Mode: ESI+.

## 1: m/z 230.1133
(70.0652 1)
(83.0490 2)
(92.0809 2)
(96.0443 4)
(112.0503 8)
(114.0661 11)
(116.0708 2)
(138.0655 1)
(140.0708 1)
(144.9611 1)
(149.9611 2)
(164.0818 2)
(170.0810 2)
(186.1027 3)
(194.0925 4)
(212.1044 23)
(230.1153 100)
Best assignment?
Precursor loses 2 H2O to 194.0925. By mass alone: 170.0810 C8H12NO3+, 140.0708 C7H10NO2+, 116.0708 C5H10NO2+, 114.0661 C4H8N3O+, 112.0503 C4H6N3O+, 96.0443 C5H6NO+, 83.0490 C5H7O+, 70.0652 C4H8N+. Retention 117 s.

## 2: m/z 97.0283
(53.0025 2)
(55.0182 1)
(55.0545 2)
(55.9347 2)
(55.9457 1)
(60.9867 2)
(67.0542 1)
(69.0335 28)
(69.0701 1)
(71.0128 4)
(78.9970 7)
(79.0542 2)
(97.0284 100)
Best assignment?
Best ion formula, uncertain: C5H5O2+. (p = 0.62). Retention 120 s.
Annotated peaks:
97.0284 precursor
71.0128 C3H3O2+ loss of C2H2
69.0335 C4H5O+ loss of CO
55.0182 C3H3O+ loss of C2H2O
53.0025 C3HO+ loss of C2H4O
Chance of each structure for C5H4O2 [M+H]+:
4-Pyrone, O=c1ccocc1 0.11
Furfural, O=Cc1ccco1 0.05
none of these 0.84

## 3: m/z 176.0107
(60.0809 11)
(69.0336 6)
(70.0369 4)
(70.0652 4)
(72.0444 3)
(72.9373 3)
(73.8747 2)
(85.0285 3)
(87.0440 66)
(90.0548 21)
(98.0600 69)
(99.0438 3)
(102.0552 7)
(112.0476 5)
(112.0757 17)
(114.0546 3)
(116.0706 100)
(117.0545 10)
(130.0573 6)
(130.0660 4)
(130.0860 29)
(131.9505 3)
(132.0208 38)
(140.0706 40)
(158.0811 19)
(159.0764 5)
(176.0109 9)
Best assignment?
Best ion formula, uncertain: C7H7KNO2+. Another ion of the same compound would help confirm this. Retention 120 s.

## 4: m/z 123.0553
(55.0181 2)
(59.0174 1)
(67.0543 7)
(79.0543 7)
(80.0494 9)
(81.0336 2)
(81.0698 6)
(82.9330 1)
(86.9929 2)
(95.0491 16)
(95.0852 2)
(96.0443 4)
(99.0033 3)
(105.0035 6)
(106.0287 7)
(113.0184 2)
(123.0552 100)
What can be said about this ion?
Ion formula C6H7N2O+; adduct and structure open. Retention 120 s.

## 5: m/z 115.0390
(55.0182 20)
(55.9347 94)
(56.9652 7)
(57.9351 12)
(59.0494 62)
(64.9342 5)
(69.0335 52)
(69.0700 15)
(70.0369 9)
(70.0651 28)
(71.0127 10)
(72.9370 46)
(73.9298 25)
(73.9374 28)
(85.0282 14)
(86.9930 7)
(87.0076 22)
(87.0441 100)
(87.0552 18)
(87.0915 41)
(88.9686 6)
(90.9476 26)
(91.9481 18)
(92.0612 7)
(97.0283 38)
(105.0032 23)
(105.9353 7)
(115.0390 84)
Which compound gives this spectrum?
Precursor loses H2O to 97.0283, CO to 87.0441, C2H4 to 87.0076, CH2O2 to 69.0335. By mass alone: 97.0283 C5H5O2+, 87.0441 C4H7O2+, 87.0076 C3H3O3+, 85.0282 C4H5O2+, 71.0127 C3H3O2+, 69.0335 C4H5O+, 59.0494 C3H7O+, 55.0182 C3H3O+. Retention 121 s.

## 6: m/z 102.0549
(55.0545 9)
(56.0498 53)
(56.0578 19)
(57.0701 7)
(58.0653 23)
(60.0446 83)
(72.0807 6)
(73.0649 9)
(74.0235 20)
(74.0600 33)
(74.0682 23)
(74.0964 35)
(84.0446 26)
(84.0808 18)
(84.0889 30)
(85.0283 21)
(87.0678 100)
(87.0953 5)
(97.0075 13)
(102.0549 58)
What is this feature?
Ion formula C4H8NO2+; adduct and structure open. (p = 1.00). Retention 121 s.
Annotated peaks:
102.0549 precursor
85.0283 C4H5O2+ loss of NH3
84.0446 C4H6NO+ loss of H2O
74.0600 C3H8NO+ loss of CO
74.0235 C2H4NO2+ loss of C2H4
60.0446 C2H6NO+ loss of C2H2O
58.0653 C3H8N+ loss of CO2
56.0498 C3H6N+ loss of CH2O2

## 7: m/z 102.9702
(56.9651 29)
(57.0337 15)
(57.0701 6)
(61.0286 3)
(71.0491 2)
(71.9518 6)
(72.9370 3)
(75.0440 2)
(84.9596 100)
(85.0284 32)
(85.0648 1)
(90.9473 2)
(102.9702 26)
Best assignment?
Reads as inorganic or metal-containing ion. A better scan would help confirm this. (p = 0.78). Retention 122 s.

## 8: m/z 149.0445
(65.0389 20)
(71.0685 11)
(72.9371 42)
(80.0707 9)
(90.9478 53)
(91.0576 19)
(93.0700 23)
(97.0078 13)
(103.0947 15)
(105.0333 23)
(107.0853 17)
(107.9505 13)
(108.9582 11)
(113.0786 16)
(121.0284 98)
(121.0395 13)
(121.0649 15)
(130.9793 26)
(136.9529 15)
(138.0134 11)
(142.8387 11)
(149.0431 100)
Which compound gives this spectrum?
Best ion formula, uncertain: C5H9O5+. Another ion of the same compound would help confirm this. Retention 122 s.

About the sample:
Sample origin: Homo sapiens
Treatment: omnivore diet
Extract: lyophilized
Material: stool
Method: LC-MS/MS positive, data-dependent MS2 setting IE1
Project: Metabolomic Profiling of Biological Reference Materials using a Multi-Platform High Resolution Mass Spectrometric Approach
Keywords: Metabolomics, Biofluid
Repository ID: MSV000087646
